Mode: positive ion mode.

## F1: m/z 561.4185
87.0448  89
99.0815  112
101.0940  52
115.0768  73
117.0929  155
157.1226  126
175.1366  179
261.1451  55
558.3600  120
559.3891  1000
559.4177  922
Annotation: Low-mass fragments fit 117.0929 C6H13O2+, 87.0448 C4H7O2+. RT 8.2 min.

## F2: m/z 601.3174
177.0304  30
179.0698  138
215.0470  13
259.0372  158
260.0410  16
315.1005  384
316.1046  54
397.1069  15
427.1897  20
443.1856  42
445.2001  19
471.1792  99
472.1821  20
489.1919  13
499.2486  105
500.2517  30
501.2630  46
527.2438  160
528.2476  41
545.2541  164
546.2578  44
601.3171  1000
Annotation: Likely formula C28H51O10P ([M+Na]+, ion C28H51NaO10P+). A better scan would help confirm this. (p = 0.77). RT 8.2 min.
Peak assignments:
- m/z 427.1897 C19H33NaO7P+
- m/z 471.1792 C20H33NaO9P+
- m/z 527.2438 C24H41NaO9P+ (C4H10O lost)
- m/z 545.2541 C24H43NaO10P+ (C4H8 lost)
- m/z 601.3171 precursor

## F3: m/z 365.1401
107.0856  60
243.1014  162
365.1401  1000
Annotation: Likely formula C20H22O5 ([M+Na]+, ion C20H22NaO5+). A better scan would help confirm this. (p = 0.81). RT 8.3 min.
Candidates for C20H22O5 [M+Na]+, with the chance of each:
- Di(propylene glycol) dibenzoate, CC(COCC(C)OC(=O)c1ccccc1)OC(=O)c1ccccc1 0.23
- 2-(2-benzoyloxypropoxy)propyl benzoate, CC(COC(=O)c1ccccc1)OCC(C)OC(=O)c1ccccc1 0.16
- 3-(3-benzoyloxypropoxy)propyl benzoate, O=C(OCCCOCCCOC(=O)c1ccccc1)c1ccccc1 0.12
- 2-(1-benzoyloxypropan-2-yloxy)propyl benzoate, CC(COC(=O)c1ccccc1)OC(C)COC(=O)c1ccccc1 0.05
- not listed 0.44
Peak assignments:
- m/z 107.0856 C8H11+
- m/z 365.1401 precursor

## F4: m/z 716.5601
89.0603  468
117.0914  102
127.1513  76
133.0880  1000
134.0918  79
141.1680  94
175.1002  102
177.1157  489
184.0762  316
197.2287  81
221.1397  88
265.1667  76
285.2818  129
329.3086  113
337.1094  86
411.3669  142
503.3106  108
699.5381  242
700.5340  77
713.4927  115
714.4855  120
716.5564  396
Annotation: Losses from the precursor: NH3 to 699.5381. Low-mass fragments fit 89.0603 C4H9O2+. RT 8.0 min.

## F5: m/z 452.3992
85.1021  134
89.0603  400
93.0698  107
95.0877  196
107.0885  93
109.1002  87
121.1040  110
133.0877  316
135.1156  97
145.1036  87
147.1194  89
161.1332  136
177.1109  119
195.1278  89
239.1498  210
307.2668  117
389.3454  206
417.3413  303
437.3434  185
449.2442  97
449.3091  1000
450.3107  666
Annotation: Best ion formula, uncertain: C24H54NO6+. A better scan would help confirm this. Much of the strong signal is not assigned to this ion. RT 8.1 min.

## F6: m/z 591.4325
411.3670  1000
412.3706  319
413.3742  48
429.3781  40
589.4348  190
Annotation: Likely formula C35H58O7 ([M+H]+, ion C35H59O7+). A better scan would help confirm this. (p = 0.75). RT 8.0 min.
Candidates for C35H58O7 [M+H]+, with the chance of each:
- CCC(CCC(C)C1CCC2C3C(=O)C=C4CC(OC5OC(CO)C(O)C(O)C5O)CCC4(C)C3CCC12C)C(C)C 0.34
- not listed 0.66
Peak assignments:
- m/z 411.3670 C29H47O+

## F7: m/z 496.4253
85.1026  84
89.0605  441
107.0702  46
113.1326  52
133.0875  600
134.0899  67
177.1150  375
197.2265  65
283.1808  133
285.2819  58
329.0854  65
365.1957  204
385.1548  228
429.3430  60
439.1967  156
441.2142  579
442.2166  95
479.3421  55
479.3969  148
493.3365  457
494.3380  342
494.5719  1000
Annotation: Best ion formula, uncertain: C26H58NO7+. A better scan would help confirm this. Much of the strong signal is not assigned to this ion. RT 8.1 min.

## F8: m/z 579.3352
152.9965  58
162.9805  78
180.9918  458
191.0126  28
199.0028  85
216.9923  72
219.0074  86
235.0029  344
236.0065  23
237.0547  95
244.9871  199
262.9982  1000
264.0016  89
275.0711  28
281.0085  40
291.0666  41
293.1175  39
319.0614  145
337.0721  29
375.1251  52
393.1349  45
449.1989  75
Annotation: Best ion formula, uncertain: C28H52O10P+. A better scan would help confirm this. RT 8.2 min.

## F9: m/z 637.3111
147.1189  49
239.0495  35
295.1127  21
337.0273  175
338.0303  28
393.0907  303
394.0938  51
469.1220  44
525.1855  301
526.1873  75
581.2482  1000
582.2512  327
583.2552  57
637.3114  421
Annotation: Losses from the precursor: C4H8 to 581.2482. Formula candidates: C29H49O15+ 0.18. RT 8.3 min.

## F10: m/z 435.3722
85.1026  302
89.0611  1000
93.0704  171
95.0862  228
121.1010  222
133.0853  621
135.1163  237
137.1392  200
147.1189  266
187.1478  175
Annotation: Low-mass fragments fit 89.0611 C4H9O2+, 85.1026 C6H13+. Formula candidates: C24H51O6+ 0.10. RT 8.1 min.

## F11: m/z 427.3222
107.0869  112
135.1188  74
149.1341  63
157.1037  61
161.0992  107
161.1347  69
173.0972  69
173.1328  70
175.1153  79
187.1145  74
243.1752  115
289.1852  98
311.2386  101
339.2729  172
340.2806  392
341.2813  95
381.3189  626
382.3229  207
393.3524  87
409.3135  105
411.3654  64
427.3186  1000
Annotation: Ion formula C28H43O3+; adduct and structure open. A better scan would help confirm this. (p = 0.96). RT 8.1 min.
Peak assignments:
- m/z 107.0869 C8H11+
- m/z 135.1188 C10H15+
- m/z 149.1341 C11H17+
- m/z 161.1347 C12H17+
- m/z 173.0972 C12H13O+
- m/z 173.1328 C13H17+
- m/z 187.1145 C13H15O+
- m/z 243.1752 C17H23O+
- m/z 311.2386 C22H31O+
- m/z 339.2729 C24H35O+ (C4H8O2 lost)
- m/z 381.3189 C27H41O+ (CH2O2 lost)
- m/z 409.3135 C28H41O2+ (H2O lost)
- m/z 427.3186 precursor

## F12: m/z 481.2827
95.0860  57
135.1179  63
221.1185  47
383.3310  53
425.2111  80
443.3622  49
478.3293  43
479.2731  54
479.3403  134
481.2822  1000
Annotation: Best ion formula, uncertain: C32H37N2O2+. A better scan would help confirm this. RT 8.3 min.

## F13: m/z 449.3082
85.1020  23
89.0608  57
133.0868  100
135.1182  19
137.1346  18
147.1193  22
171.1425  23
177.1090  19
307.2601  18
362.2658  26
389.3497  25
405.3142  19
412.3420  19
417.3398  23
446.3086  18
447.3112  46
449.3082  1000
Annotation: Best ion formula, uncertain: C28H42NaO3+. Another ion of the same compound would help confirm this. (p = 0.85). RT 8.1 min.
Peak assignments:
- m/z 85.1020 C6H13+
- m/z 135.1182 C10H15+
- m/z 137.1346 C10H17+
- m/z 307.2601 C18H36NaO2+
- m/z 405.3142 C27H42NaO+ (CO2 lost)
- m/z 449.3082 precursor

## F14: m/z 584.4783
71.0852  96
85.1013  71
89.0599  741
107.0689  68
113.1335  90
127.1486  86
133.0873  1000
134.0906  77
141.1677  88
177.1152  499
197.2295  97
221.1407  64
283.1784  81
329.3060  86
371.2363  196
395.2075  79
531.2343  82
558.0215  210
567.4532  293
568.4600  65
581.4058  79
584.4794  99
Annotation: Best ion formula, uncertain: C30H66NO9+. A better scan would help confirm this. (p = 0.70). RT 8.1 min.
Peak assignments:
- m/z 71.0852 C5H11+
- m/z 85.1013 C6H13+
- m/z 89.0599 C4H9O2+
- m/z 107.0689 C4H11O3+
- m/z 113.1335 C8H17+
- m/z 127.1486 C9H19+
- m/z 133.0873 C6H13O3+
- m/z 221.1407 C10H21O5+
- m/z 567.4532 C30H63O9+ (NH3 lost)
- m/z 584.4794 precursor

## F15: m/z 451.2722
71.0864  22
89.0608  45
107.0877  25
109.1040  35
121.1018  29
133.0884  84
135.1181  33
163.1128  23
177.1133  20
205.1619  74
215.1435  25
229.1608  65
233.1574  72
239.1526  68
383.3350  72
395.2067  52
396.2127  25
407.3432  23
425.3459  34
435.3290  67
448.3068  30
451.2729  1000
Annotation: Best ion formula, uncertain: C23H40NaO7+. Another ion of the same compound would help confirm this. RT 7.9 min.

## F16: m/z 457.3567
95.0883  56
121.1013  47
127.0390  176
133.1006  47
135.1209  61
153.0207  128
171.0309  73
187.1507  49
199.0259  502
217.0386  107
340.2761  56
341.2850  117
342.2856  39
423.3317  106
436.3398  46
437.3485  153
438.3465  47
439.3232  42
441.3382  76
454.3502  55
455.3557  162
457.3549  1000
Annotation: Best ion formula, uncertain: C30H47O3+. What was isolated is the M+2 isotope of that ion. RT 8.2 min.

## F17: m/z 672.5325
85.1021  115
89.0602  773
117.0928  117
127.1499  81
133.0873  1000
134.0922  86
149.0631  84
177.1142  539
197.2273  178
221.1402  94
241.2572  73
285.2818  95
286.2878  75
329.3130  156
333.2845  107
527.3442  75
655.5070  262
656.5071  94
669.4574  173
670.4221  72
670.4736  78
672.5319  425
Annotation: Best ion formula, uncertain: C34H74NO11+. A better scan would help confirm this. (p = 0.74). RT 8.0 min.
Candidates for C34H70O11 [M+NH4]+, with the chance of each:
- CCCCCCCCCCCCCCOCCOCCOCCOCCOCCOCCOCCOCCOCCOCCO 0.24
- CCCCCCCOCCOCCOCCOCCOCCOCCOCCOCCOCCOCCOCCCCCCC 0.04
- CCCCCCCCOCCOCCOCCOCCOCCOCCOCCOCCOCCOCCOCCCCCC 0.03
- not listed 0.69
Peak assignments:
- m/z 85.1021 C6H13+
- m/z 89.0602 C4H9O2+
- m/z 117.0928 C6H13O2+
- m/z 127.1499 C9H19+
- m/z 133.0873 C6H13O3+
- m/z 177.1142 C8H17O4+
- m/z 197.2273 C14H29+
- m/z 221.1402 C10H21O5+
- m/z 285.2818 C18H37O2+
- m/z 655.5070 C34H71O11+ (NH3 lost)
- m/z 672.5319 precursor

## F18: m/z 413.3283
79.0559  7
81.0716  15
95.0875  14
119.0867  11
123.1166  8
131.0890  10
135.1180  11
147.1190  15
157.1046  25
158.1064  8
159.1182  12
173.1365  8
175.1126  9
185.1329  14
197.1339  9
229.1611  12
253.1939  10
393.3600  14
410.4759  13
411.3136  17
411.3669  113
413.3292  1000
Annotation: Low-mass fragments fit 135.1180 C10H15+, 95.0875 C7H11+, 81.0716 C6H9+, 79.0559 C6H7+. RT 8.0 min.

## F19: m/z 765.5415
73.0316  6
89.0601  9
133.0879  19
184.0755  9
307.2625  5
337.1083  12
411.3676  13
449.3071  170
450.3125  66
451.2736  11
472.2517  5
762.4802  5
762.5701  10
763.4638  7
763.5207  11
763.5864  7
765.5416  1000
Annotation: Best ion formula, uncertain: C42H79NaO8P+. Another ion of the same compound would help confirm this. (p = 0.74). RT 8.0 min.
Peak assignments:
- m/z 411.3676 C29H47O+
- m/z 765.5416 precursor

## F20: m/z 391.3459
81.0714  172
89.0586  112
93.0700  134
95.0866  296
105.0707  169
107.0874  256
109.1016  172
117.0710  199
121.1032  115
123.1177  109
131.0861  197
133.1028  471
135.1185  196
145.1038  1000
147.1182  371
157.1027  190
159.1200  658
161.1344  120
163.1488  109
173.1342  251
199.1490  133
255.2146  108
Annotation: Low-mass fragments fit 135.1185 C10H15+, 123.1177 C9H15+, 121.1032 C9H13+, 107.0874 C8H11+, 95.0866 C7H11+, 89.0586 C4H9O2+, 81.0714 C6H9+. RT 7.9 min.

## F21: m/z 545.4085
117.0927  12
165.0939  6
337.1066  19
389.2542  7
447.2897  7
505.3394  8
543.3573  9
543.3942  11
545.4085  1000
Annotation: Best ion formula, uncertain: C28H58NaO8+. Another ion of the same compound would help confirm this. RT 8.0 min.

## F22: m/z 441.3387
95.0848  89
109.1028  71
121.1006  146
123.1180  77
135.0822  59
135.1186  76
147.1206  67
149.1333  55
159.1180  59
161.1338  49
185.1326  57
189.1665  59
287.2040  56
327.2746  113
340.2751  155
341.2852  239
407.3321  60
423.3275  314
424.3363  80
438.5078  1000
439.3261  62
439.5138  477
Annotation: Best ion formula, uncertain: C29H45O3+. A better scan would help confirm this. Much of the strong signal is not assigned to this ion. RT 8.2 min.

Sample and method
Source: Homo sapiens
Acquired on: maXis
Preparation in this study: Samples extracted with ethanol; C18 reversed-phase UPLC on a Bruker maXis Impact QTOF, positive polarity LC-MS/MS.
Clinical group: healthy late preterm infant
Material: oral cavity swab
Method: C18 RP-UPLC maXis Impact positive mode
Tags: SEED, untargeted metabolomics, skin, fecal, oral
